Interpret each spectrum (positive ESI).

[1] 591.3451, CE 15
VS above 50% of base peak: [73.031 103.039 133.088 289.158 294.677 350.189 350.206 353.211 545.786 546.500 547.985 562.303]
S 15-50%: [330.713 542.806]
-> Reads as multiply charged ion. This ion alone may not settle the call. Estimated probability 0.90. The spectrum may be mixed. Elutes at 11.7 min.

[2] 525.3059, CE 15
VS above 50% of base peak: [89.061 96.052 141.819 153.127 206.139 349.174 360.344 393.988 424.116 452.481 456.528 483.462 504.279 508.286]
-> Reads as multiply charged ion. This ion alone may not settle the call. Estimated probability 0.90. The spectrum may be mixed. Elutes at 11.6 min.

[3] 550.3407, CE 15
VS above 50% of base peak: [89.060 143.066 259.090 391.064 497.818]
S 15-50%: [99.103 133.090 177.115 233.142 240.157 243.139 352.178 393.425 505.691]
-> Fragments with one fitting formula: 89.060 C4H9O2+. Elutes at 10.8 min.

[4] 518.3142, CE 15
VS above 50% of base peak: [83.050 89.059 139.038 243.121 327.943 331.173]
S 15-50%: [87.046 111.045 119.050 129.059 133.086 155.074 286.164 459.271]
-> Reads as multiply charged ion. This ion alone may not settle the call. Estimated probability 0.90. The spectrum may be mixed. Elutes at 11.7 min.

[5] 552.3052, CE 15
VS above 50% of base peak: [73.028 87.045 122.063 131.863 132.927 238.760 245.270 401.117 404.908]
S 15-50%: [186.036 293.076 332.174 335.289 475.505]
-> Fragments with one fitting formula: 87.045 C4H7O2+, 73.028 C3H5O2+. The spectrum may be mixed. Elutes at 11.7 min.

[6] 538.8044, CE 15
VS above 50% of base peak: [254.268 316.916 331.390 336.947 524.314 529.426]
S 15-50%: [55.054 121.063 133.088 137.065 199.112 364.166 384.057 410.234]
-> Fragments with one fitting formula: 55.054 C4H7+. Elutes at 11.6 min.

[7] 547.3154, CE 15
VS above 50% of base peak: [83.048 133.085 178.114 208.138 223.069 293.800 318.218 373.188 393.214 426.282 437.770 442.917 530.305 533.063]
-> Reads as multiply charged ion. This ion alone may not settle the call. Estimated probability 0.90. Elutes at 11.6 min.

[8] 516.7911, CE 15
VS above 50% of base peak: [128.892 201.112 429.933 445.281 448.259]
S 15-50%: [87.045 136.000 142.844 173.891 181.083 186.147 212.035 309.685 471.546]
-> Fragments with one fitting formula: 87.045 C4H7O2+. Elutes at 11.6 min.

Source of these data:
Instrument: Waters SYNAPT G2-S
